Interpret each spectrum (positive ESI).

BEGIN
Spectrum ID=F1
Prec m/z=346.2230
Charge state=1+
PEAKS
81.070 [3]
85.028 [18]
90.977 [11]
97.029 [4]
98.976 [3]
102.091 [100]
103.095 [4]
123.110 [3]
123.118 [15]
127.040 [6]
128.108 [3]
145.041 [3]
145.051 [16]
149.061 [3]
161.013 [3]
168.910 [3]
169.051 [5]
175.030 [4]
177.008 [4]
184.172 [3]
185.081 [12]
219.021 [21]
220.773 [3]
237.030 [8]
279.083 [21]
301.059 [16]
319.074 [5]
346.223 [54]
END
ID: Best ion formula, uncertain: C17H32NO6+. Confidence 0.64. Retention 1.2 min.
Annotated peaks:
- 85.028: C4H5O2+
- 97.029: C5H5O2+
- 102.091: C5H12NO+
- 127.040: C6H7O3+
- 185.081: C9H13O4+
- 346.223: C17H32NO6+ precursor

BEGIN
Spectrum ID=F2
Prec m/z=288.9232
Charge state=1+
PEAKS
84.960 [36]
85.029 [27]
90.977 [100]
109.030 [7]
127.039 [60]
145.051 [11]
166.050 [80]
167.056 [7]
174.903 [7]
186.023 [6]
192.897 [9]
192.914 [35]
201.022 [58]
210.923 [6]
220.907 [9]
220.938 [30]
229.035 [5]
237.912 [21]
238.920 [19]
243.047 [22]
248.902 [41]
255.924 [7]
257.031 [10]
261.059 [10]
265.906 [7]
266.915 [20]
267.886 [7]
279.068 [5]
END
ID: Reads as inorganic or metal-containing ion. Confidence 0.80. Retention 1.2 min.

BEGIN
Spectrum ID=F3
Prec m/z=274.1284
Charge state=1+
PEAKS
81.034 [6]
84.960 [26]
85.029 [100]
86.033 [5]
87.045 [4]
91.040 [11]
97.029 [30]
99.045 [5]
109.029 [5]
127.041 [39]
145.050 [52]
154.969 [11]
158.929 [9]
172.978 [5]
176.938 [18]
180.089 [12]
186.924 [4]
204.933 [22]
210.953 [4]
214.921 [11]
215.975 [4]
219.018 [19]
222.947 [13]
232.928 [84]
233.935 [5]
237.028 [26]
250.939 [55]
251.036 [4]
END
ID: [M+NH4]+ of C12H16O6; a weak lead is phenylglucoside, OCC1OC(Oc2ccccc2)C(O)C(O)C1O or something close to it. Much of the strong signal is not assigned to this ion. Retention 1.2 min.

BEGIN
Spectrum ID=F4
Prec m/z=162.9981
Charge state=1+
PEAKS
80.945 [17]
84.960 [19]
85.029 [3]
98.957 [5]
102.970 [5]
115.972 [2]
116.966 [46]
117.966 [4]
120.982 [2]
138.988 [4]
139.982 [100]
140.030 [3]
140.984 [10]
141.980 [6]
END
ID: Reads as inorganic or metal-containing ion. Confidence 0.80. Retention 1.2 min.

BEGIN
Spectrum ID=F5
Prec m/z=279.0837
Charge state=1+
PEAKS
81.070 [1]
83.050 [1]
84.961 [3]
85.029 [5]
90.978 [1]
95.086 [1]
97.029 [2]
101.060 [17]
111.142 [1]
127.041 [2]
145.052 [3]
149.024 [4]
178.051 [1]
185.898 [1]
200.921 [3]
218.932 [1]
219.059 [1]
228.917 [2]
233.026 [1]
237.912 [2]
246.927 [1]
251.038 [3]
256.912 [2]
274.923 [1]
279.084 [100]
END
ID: [M+Na]+ of C12H16O6; a weak lead is phenylglucoside, OCC1OC(Oc2ccccc2)C(O)C(O)C1O or something close to it. Another ion of the same compound would help confirm this. Confidence 0.61. Retention 1.2 min.
Annotated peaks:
- 83.050: C5H7O+
- 85.029: C4H5O2+
- 95.086: C7H11+
- 97.029: C5H5O2+
- 101.060: C5H9O2+
- 149.024: C8H5O3+
- 279.084: C12H16NaO6+ precursor

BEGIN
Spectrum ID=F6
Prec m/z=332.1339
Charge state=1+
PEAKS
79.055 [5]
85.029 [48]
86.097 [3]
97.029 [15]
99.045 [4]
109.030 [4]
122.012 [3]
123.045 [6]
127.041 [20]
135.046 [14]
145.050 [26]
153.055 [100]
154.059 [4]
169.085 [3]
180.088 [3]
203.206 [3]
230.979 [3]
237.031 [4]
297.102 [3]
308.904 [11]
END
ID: Best ion formula, uncertain: C14H22NO8+. A better scan would help confirm this. Confidence 0.89. Retention 1.2 min.
Annotated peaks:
- 79.055: C6H7+
- 85.029: C4H5O2+
- 123.045: C7H7O2+
- 145.050: C6H9O4+
- 153.055: C8H9O3+

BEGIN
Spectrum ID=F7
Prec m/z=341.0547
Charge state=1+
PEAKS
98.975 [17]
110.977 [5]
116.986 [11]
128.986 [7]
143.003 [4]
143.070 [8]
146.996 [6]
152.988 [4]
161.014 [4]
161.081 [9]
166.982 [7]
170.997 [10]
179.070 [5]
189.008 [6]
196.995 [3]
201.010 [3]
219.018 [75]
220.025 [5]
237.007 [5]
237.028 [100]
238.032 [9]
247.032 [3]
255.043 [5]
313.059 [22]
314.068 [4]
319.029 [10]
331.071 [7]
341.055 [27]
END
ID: Precursor loses CO to 313.059. Fragments with one fitting formula: 143.070 C7H11O3+. Ranked ion formulas (unconfirmed): C11H19O8P2+ (84% of fragment height); C12H13N4O6S+ (83% of fragment height). Retention 1.2 min.

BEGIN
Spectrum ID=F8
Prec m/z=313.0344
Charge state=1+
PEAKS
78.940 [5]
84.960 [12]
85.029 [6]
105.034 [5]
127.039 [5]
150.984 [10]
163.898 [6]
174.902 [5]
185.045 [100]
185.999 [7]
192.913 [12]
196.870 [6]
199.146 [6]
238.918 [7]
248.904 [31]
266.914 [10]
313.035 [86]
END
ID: Reads as inorganic or metal-containing ion. Confidence 0.80. Retention 1.2 min.

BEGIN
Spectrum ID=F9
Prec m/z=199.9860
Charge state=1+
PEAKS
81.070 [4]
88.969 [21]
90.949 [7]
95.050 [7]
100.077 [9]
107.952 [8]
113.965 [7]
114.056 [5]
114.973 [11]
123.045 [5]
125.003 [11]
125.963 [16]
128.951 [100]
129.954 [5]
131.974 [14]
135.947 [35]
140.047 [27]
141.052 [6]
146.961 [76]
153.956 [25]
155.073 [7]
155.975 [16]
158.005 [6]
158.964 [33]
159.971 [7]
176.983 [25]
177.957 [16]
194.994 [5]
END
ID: Reads as inorganic or metal-containing ion. Confidence 0.80. Retention 1.3 min.

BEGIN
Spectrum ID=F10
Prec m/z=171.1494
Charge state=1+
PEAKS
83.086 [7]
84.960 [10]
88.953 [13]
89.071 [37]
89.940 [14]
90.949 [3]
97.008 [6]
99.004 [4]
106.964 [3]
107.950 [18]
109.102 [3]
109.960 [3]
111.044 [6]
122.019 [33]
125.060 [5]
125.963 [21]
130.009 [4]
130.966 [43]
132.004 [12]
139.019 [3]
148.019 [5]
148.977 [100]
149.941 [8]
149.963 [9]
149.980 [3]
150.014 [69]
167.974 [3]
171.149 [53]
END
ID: Best ion formula, uncertain: C9H19N2O+. A better scan would help confirm this. Much of the strong signal is not assigned to this ion. Retention 1.3 min.

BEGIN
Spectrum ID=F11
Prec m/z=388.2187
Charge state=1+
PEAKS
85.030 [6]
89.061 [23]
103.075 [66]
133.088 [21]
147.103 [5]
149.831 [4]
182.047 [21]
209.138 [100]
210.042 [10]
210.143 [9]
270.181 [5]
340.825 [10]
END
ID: Ion formula C15H34NO10+; adduct and structure open. Class: Organooxygen compounds. A better scan would help confirm this. Confidence 0.98. Retention 1.3 min.
Annotated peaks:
- 89.061: C4H9O2+
- 103.075: C5H11O2+
- 209.138: C9H21O5+

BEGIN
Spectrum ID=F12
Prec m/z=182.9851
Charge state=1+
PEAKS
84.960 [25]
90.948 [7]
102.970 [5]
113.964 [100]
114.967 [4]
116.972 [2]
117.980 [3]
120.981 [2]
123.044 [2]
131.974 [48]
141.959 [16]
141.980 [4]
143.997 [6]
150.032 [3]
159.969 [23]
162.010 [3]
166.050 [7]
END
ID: Reads as inorganic or metal-containing ion. Confidence 0.80. Retention 1.3 min.

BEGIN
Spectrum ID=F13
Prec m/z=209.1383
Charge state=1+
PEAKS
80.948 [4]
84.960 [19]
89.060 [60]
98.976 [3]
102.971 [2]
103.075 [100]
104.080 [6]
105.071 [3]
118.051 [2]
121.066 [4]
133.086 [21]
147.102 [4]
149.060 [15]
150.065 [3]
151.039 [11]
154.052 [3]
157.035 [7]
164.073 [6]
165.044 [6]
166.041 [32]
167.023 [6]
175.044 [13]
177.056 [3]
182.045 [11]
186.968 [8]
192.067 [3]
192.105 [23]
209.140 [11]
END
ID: Tentatively COCCOCCOCCOCCO (C9H20O5, [M+H]+). Class: Organooxygen compounds. Confidence 0.52. Retention 1.3 min.
Chance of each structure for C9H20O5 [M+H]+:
- COCCOCCOCCOCCO: 52%
- other: 48%
Annotated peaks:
- 89.060: C4H9O2+
- 103.075: C5H11O2+
- 133.086: C6H13O3+ (C3H8O2 lost)
- 147.102: C7H15O3+ (C2H6O2 lost)
- 209.140: C9H21O5+ precursor

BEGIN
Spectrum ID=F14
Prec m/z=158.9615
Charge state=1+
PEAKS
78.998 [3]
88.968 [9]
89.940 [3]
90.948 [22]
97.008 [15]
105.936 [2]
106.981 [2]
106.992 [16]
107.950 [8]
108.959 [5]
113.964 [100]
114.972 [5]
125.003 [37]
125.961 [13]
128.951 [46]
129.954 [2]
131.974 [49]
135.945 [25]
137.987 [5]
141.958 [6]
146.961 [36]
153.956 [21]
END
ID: Reads as inorganic or metal-containing ion. Confidence 0.80. Retention 1.3 min.

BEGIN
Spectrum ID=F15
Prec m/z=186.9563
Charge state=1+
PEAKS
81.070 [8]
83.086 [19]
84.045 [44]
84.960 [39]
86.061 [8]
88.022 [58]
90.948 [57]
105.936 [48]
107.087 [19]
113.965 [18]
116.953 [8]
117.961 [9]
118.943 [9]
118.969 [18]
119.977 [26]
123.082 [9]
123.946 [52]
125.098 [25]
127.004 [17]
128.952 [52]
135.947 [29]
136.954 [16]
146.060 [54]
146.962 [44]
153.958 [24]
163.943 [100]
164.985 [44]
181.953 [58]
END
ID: Reads as inorganic or metal-containing ion. Confidence 0.65. Retention 1.3 min.

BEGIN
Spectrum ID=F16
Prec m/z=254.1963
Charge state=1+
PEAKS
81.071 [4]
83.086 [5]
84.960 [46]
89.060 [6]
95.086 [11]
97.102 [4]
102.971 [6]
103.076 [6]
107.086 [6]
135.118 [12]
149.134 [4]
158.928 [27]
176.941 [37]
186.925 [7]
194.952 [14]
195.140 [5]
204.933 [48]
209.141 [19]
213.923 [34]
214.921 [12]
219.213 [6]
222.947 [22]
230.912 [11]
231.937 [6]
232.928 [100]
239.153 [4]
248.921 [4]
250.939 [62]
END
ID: Best ion formula, uncertain: C11H28NO5+. A better scan would help confirm this. Much of the strong signal is not assigned to this ion. Retention 1.3 min.

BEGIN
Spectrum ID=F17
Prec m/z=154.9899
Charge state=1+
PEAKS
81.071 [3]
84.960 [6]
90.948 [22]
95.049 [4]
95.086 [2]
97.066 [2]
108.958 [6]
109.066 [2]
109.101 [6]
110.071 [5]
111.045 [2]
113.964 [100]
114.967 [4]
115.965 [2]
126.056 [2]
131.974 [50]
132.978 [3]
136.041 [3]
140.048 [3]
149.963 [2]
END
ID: Likely iron adduct ion: FeC4H7N2O+. Confidence 0.92. Retention 1.3 min.

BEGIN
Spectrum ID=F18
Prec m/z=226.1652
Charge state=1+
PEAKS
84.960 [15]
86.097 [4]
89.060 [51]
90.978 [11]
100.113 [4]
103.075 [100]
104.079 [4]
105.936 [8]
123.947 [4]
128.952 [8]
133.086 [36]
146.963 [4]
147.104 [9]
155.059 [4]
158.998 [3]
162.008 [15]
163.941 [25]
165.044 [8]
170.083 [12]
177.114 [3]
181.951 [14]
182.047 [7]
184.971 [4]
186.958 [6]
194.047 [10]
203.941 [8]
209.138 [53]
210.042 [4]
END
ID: Tentatively COCCOCCOCCOCCO (C9H20O5, [M+NH4]+). Class: Organooxygen compounds. Confidence 0.64. Retention 1.3 min.
Chance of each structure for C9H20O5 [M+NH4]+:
- COCCOCCOCCOCCO: 64%
- other: 36%
Annotated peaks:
- 89.060: C4H9O2+
- 103.075: C5H11O2+
- 133.086: C6H13O3+ (C3H11NO2 lost)
- 209.138: C9H21O5+ (NH3 lost)

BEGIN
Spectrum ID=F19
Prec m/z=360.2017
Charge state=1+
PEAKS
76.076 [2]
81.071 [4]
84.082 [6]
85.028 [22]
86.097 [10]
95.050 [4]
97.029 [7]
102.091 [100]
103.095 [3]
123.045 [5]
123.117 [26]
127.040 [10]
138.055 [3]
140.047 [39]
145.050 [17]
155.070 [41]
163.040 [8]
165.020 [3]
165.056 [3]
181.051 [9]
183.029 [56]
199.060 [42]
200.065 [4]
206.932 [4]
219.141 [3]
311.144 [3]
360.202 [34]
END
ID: Best ion formula, uncertain: C17H30NO7+. A better scan would help confirm this. Confidence 0.79. Retention 1.3 min.
Annotated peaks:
- 84.082: C5H10N+
- 85.028: C4H5O2+
- 86.097: C5H12N+
- 97.029: C5H5O2+
- 102.091: C5H12NO+
- 123.045: C7H7O2+
- 123.117: C9H15+
- 140.047: C7H8O3+•
- 145.050: C6H9O4+
- 155.070: C8H11O3+
- 183.029: C8H7O5+
- 199.060: C9H11O5+
- 360.202: C17H30NO7+ precursor

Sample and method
Organism: Zea mays with Bacillus subtilis
Acquired on: Q-Exactive
Preparation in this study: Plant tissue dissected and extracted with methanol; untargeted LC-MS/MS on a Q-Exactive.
Material: corn plant tissue
Treatment: Bacillus subtilis inoculation
Extract: methanol
Title: Corn-Bacillus Interaction V
Tags: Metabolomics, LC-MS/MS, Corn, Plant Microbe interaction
